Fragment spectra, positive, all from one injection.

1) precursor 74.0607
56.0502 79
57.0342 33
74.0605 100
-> Ion formula probably C3H8NO+. Observed at 112 s.
Peak formulas, by exact mass: 74.0605 C3H8NO+ (precursor); 57.0342 C3H5O+ (NH3 lost); 56.0502 C3H6N+ (H2O lost)
Ranked candidates for C3H7NO [M+H]+: 0.15 2-aminoprop-2-en-1-ol, C=C(N)CO; 0.11 N-Methylacetamide, CNC(C)=O; 0.09 Propanamide, CCC(N)=O; 0.08 3-aminoprop-2-en-1-ol, NC=CCO; 0.07 Aminoacetone, CC(=O)CN; 0.50 not listed

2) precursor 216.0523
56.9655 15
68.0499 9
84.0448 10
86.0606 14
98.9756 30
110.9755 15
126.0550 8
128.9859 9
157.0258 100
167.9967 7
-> By mass alone: 126.0550 C6H8NO2+, 84.0448 C4H6NO+, 68.0499 C4H6N+. Observed at 126 s.

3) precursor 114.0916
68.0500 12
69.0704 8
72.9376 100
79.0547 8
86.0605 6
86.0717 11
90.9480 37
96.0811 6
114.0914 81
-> C6H12NO+; most likely C6H11NO as [M+H]+. No structure assigned. Observed at 102 s.

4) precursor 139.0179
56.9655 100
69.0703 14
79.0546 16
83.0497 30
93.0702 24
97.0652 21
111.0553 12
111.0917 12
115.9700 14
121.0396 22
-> No annotation. Observed at 116 s.

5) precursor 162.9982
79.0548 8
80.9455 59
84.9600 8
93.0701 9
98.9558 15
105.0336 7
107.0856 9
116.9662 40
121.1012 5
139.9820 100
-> Likely inorganic or metal-containing ion. This scan alone may not settle the call. Observed at 109 s.

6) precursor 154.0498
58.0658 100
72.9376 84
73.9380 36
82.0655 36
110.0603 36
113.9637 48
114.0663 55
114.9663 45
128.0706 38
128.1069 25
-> Ion formula probably C7H8NO3+. The call may need more than this one scan. Much of the strong signal is not assigned to this ion. Observed at 121 s.

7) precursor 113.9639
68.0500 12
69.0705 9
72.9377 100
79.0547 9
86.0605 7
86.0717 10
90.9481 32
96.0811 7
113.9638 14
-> Reads as iron adduct ion (FeC2H4NO+). Observed at 97 s.

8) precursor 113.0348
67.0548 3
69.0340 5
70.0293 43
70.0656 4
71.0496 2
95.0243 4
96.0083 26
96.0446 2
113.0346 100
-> Likely Uracil, O=c1cc[nH]c(=O)[nH]1 (C4H4N2O2, [M+H]+). Likely class: Diazines. Observed at 112 s.
Peak formulas, by exact mass: 113.0346 C4H5N2O2+ (precursor); 96.0083 C4H2NO2+ (NH3 lost); 95.0243 C4H3N2O+ (H2O lost); 70.0293 C3H4NO+ (HNCO lost)
Ranked candidates for C4H4N2O2 [M+H]+: 0.79 Uracil, O=c1cc[nH]c(=O)[nH]1; 0.21 not listed

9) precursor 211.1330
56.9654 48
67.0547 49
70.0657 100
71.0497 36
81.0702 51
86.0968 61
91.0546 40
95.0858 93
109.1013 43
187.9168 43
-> By mass alone: 109.1013 C8H13+, 95.0858 C7H11+, 91.0546 C7H7+, 86.0968 C5H12N+, 81.0702 C6H9+, 67.0547 C5H7+. Possible markers: 91.0546 (benzyl or tropylium), 86.0968 (leucine or isoleucine immonium). Observed at 96 s.

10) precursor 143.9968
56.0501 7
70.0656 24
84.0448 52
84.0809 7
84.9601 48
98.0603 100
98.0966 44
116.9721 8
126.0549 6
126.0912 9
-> No annotation. Observed at 120 s.

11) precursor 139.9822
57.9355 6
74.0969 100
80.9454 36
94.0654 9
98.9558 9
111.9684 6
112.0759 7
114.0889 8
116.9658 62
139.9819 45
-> Likely inorganic or metal-containing ion. Observed at 118 s.

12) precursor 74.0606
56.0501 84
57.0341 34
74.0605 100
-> Ion formula probably C3H8NO+. Observed at 123 s.
Peak formulas, by exact mass: 74.0605 C3H8NO+ (precursor); 57.0341 C3H5O+ (NH3 lost); 56.0501 C3H6N+ (H2O lost)
Ranked candidates for C3H7NO [M+H]+: 0.15 2-aminoprop-2-en-1-ol, C=C(N)CO; 0.11 N-Methylacetamide, CNC(C)=O; 0.09 Propanamide, CCC(N)=O; 0.08 3-aminoprop-2-en-1-ol, NC=CCO; 0.07 Aminoacetone, CC(=O)CN; 0.50 not listed

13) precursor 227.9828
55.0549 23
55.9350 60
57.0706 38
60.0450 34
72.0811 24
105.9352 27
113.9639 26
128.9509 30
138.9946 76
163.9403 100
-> Not annotated. Observed at 108 s.

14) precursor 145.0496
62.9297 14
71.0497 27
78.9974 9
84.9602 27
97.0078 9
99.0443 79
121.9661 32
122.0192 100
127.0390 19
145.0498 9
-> Composition C6H9O4+; not identified further. Much of the strong signal is not assigned to this ion. Observed at 114 s.

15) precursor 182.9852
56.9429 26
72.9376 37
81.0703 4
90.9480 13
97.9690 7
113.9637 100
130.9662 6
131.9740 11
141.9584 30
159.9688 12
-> Likely inorganic or metal-containing ion. Observed at 124 s.

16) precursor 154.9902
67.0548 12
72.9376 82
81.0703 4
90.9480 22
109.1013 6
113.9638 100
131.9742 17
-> Likely inorganic or metal-containing ion. Observed at 102 s.

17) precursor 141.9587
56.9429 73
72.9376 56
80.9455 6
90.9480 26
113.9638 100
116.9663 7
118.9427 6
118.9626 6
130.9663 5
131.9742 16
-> Likely inorganic or metal-containing ion. Observed at 94 s.

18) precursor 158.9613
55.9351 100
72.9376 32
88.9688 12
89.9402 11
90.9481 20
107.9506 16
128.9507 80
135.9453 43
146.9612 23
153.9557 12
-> Likely inorganic or metal-containing ion. Observed at 111 s.

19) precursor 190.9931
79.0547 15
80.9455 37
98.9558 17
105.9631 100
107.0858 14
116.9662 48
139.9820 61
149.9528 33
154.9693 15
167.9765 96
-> Likely inorganic or metal-containing ion. Observed at 103 s.

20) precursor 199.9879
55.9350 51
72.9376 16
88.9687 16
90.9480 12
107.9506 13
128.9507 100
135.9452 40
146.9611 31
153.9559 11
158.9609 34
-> Likely inorganic or metal-containing ion. Observed at 98 s.

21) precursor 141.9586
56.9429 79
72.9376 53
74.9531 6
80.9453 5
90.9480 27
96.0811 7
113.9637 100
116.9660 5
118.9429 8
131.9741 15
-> Likely inorganic or metal-containing ion. Observed at 125 s.

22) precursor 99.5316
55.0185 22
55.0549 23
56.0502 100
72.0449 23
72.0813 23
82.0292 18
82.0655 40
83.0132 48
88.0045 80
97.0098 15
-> No annotation. Observed at 117 s.

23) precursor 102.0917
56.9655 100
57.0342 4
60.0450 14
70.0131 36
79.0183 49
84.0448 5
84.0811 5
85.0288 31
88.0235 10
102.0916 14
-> Neutral losses: C3H6 to 60.0450. Observed at 120 s.

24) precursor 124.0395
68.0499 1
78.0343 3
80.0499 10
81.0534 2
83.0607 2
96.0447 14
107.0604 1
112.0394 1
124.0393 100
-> Likely nicotinic acid, O=C(O)c1cccnc1 or a close isomer (C6H5NO2, [M+H]+). Likely class: Pyridines and derivatives. Observed at 120 s.
Peak formulas, by exact mass: 124.0393 C6H6NO2+ (precursor); 96.0447 C5H6NO+ (CO lost); 80.0499 C5H6N+ (CO2 lost); 78.0343 C5H4N+ (CH2O2 lost); 68.0499 C4H6N+ (C2O2 lost)
Ranked candidates for C6H5NO2 [M+H]+: 0.37 nicotinic acid, O=C(O)c1cccnc1; 0.07 Isonicotinic acid, O=C(O)c1ccncc1; 0.03 1,4-dihydrofuro[3,4-b]pyrrol-6-one, O=C1OCc2cc[nH]c21; 0.53 not listed

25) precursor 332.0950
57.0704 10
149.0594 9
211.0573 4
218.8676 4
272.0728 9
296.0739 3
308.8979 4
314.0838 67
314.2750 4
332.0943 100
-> Likely N-acetylneuraminate, CC(=O)NC1C(O)CC(O)(C(=O)O)OC1C(O)C(O)CO or a close isomer (C11H19NO9, [M+Na]+). Observed at 100 s.
Peak formulas, by exact mass: 332.0943 C11H19NNaO9+ (precursor); 314.0838 C11H17NNaO8+ (H2O lost); 211.0573 C8H12NaO5+ (C3H7NO4 lost); 149.0594 C9H9O2+ (C2H10NNaO7 lost); 57.0704 C4H9+
Ranked candidates for C11H19NO9 [M+Na]+: 0.48 N-acetylneuraminate, CC(=O)NC1C(O)CC(O)(C(=O)O)OC1C(O)C(O)CO; 0.08 Aceneuramic acid, CC(=O)NC(C(O)CC(=O)C(=O)O)C(O)C(O)C(O)CO; 0.08 O=CCNC(C(O)CC(=O)C(=O)O)C(O)C(O)C(O)CO; 0.06 CC(=O)NC1C(O)CC(O)(C(=O)O)OC(C(O)CO)C1O; 0.30 not listed

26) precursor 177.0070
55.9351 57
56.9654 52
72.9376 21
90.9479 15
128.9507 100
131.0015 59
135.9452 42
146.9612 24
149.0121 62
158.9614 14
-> Likely inorganic or metal-containing ion. Observed at 127 s.

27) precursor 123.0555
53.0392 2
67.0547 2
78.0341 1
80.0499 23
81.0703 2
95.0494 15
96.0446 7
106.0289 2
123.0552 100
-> [M+H]+ of C6H6N2O; a weak lead is Nicotinamide, NC(=O)c1cccnc1 or something close to it. Likely class: Pyridines and derivatives. Observed at 114 s.
Peak formulas, by exact mass: 123.0552 C6H7N2O+ (precursor); 106.0289 C6H4NO+ (NH3 lost); 96.0446 C5H6NO+ (HCN lost); 80.0499 C5H6N+ (HNCO lost); 78.0341 C5H4N+ (CH3NO lost); 67.0547 C5H7+ (CN2O lost); 53.0392 C4H5+ (C2H2N2O lost)
Ranked candidates for C6H6N2O [M+H]+: 0.42 Nicotinamide, NC(=O)c1cccnc1; 0.58 not listed

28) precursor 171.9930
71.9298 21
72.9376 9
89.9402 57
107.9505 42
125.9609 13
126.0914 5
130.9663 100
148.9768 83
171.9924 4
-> Likely inorganic or metal-containing ion. Observed at 118 s.

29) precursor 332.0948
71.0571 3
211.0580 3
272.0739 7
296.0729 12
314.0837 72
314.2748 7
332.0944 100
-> [M+Na]+ of C11H19NO9; a weak lead is CC(=O)NC1CC(O)(C(=O)O)OC(C(O)C(O)CO)C1O or something close to it. Likely class: Organooxygen compounds. Observed at 122 s.
Peak formulas, by exact mass: 332.0944 C11H19NNaO9+ (precursor); 314.0837 C11H17NNaO8+ (H2O lost); 272.0739 C9H15NNaO7+ (C2H4O2 lost); 211.0580 C8H12NaO5+ (C3H7NO4 lost)
Ranked candidates for C11H19NO9 [M+Na]+: 0.30 N-acetylneuraminate, CC(=O)NC1C(O)CC(O)(C(=O)O)OC1C(O)C(O)CO; 0.03 CC(=O)NC1CC(O)(C(=O)O)OC(C(O)C(O)CO)C1O; 0.67 not listed

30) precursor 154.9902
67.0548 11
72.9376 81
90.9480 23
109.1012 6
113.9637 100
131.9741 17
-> Likely inorganic or metal-containing ion. Observed at 124 s.

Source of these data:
Mass spectrometer: Q Exactive Plus
Study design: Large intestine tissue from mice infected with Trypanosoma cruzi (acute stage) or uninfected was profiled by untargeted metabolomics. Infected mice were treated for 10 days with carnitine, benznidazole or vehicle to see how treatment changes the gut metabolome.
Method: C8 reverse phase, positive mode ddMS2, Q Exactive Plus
Run type: blank
Study: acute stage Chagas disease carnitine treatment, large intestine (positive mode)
